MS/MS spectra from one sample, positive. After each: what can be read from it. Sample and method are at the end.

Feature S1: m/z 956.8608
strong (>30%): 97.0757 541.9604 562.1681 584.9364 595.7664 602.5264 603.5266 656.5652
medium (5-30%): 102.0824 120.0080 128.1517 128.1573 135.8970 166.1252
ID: Composition C61H114NO6+; not identified further. Some main peaks are unassigned, so the spectrum may be mixed. Eluted at 773 s. CE 35.

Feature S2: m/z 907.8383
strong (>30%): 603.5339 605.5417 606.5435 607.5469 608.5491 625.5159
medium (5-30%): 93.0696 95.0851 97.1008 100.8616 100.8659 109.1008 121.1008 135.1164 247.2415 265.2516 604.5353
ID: Fragments with one fitting formula: 135.1164 C10H15+, 121.1008 C9H13+, 109.1008 C8H13+, 97.1008 C7H13+, 95.0851 C7H11+, 93.0696 C7H9+. No confident formula. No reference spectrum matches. The spectrum may be mixed. Eluted at 774 s. CE 35.

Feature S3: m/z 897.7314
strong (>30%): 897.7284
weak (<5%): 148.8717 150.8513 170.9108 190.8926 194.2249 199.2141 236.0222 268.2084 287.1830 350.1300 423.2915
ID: Composition C55H102KO6+; not identified further. This ion alone may not settle the call. Eluted at 774 s. CE 35.

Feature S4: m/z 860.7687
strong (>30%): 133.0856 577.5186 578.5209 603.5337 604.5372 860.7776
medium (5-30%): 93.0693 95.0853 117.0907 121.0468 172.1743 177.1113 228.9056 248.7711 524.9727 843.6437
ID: Fragments with one fitting formula: 133.0856 C6H13O3+, 117.0907 C6H13O2+, 95.0853 C7H11+, 93.0693 C7H9+. Commonly read as 133.0856 (polyethylene glycol unit), though other structures fit. No confident formula. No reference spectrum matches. Eluted at 775 s. CE 35.

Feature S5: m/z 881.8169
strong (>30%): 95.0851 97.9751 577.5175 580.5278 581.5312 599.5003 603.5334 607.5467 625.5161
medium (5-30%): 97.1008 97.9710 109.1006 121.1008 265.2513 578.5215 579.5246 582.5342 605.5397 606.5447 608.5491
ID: Fragments with one fitting formula: 121.1008 C9H13+, 109.1006 C8H13+, 97.1008 C7H13+, 95.0851 C7H11+. No confident formula. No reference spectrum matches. The spectrum may be mixed. Eluted at 776 s. CE 35.

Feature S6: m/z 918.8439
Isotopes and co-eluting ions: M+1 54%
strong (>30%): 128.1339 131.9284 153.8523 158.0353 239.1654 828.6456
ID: Ion formula probably C58H112NO6+. This scan alone may not settle the call. Some main peaks are unassigned, so the spectrum may be mixed. Eluted at 776 s. CE 35.

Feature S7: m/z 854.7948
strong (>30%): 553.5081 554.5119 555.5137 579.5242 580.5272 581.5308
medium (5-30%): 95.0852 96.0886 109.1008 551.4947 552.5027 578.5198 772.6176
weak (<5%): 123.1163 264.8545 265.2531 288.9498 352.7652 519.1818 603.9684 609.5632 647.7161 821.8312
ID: Fragments with one fitting formula: 109.1008 C8H13+, 95.0852 C7H11+. No confident formula. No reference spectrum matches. Eluted at 776 s. CE 35.

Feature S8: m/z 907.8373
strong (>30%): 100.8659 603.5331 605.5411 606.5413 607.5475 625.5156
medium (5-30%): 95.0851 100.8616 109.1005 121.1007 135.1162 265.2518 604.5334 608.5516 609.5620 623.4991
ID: Ion formula probably C56H111N2O6+. This ion alone may not settle the call. The spectrum may be mixed. Eluted at 777 s. CE 35.

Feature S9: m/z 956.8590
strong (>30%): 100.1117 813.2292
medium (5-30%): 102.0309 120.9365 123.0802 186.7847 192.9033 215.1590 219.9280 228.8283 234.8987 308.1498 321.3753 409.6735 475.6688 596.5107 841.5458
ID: Composition C61H114NO6+; not identified further. This scan alone may not settle the call. Some main peaks are unassigned, so the spectrum may be mixed. Eluted at 777 s. CE 35.

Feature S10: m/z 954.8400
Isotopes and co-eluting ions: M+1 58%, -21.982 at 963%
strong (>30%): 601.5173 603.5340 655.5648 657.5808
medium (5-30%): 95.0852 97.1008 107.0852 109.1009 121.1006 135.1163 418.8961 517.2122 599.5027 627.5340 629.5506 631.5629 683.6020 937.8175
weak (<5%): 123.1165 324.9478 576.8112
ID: Fragments with one fitting formula: 135.1163 C10H15+, 121.1006 C9H13+, 109.1009 C8H13+, 107.0852 C8H11+, 97.1008 C7H13+, 95.0852 C7H11+. No confident formula. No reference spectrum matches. Eluted at 777 s. CE 35.

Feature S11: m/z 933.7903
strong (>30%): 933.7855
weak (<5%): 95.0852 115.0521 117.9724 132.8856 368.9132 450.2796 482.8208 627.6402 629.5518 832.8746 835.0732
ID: Ion formula probably C61H105O6+. This scan alone may not settle the call. Eluted at 777 s. CE 35.

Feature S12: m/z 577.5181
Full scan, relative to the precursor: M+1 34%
strong (>30%): 577.5178 [C37H69O4+ precursor]
medium (5-30%): 81.0696 [C6H9+] 83.0852 [C6H11+] 85.1009 [C6H13+] 89.0593 95.0852 [C7H11+] 109.1008 [C8H13+] 133.0855
weak (<5%): 93.0694 [C7H9+] 94.8892 135.1166 [C10H15+]
ID: Likely formula C37H70O5 ([M+H-H2O]+, ion C37H69O4+). Class: Glycerolipids. Eluted at 777 s. CE 35.

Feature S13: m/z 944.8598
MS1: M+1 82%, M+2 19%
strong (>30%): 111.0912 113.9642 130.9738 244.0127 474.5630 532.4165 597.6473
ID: Ion formula probably C60H114NO6+. This scan alone may not settle the call. Eluted at 779 s. CE 35.

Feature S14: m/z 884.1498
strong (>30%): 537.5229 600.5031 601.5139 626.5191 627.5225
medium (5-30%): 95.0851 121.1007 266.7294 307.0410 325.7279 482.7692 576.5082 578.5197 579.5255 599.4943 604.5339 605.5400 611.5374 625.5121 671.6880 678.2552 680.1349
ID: Fragments with one fitting formula: 121.1007 C9H13+, 95.0851 C7H11+. No confident formula. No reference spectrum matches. The spectrum may be mixed. Eluted at 779 s. CE 35.

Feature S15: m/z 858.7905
strong (>30%): 575.5022 [C37H67O4+] 601.5181 [C39H69O4+]
medium (5-30%): 95.0851 [C7H11+] 109.1009 [C8H13+] 133.0854 135.1164 [C10H15+] 177.1114 603.5338 [C39H71O4+]
weak (<5%): 117.0908 [C6H13O2+] 265.2516 [C18H33O+] 835.1555
ID: Ion formula probably C55H104NO5+. Eluted at 779 s. CE 35.

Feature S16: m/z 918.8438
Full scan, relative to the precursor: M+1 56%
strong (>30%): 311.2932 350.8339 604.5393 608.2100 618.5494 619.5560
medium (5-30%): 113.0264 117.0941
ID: Composition C58H112NO6+; not identified further. This scan alone may not settle the call. Eluted at 780 s. CE 35.

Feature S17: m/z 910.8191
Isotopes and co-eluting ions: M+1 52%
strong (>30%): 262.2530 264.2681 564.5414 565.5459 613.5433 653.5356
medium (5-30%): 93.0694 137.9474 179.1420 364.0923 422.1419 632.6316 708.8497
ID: Composition C59H108NO5+; not identified further. This scan alone may not settle the call. Eluted at 780 s. CE 35.

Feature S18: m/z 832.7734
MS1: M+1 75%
strong (>30%): 549.4868 [C35H65O4+] 575.5023 [C37H67O4+]
medium (5-30%): 95.0850 [C7H11+] 547.4710 [C35H63O4+] 832.7793 [C53H102NO5+ precursor]
weak (<5%): 109.1007 [C8H13+] 240.2677 [C16H34N+]
ID: Likely formula C53H98O5 ([M+NH4]+, ion C53H102NO5+). Class: Glycerolipids. Eluted at 780 s. CE 35.

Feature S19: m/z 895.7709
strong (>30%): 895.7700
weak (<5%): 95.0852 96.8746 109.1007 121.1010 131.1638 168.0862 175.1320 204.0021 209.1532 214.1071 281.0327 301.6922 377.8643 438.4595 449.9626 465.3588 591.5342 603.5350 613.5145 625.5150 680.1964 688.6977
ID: Fragments with one fitting formula: 121.1010 C9H13+, 109.1007 C8H13+, 95.0852 C7H11+. No confident formula. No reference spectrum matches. Eluted at 780 s. CE 35.

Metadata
Instrument: Obitrap ID-X Tribrid
Study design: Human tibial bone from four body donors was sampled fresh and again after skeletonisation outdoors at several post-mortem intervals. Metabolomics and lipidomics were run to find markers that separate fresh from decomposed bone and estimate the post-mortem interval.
Run details: method: reversed-phase C18, positive ESI, lipidomics; run type: pooled QC; material: Bone
Dataset: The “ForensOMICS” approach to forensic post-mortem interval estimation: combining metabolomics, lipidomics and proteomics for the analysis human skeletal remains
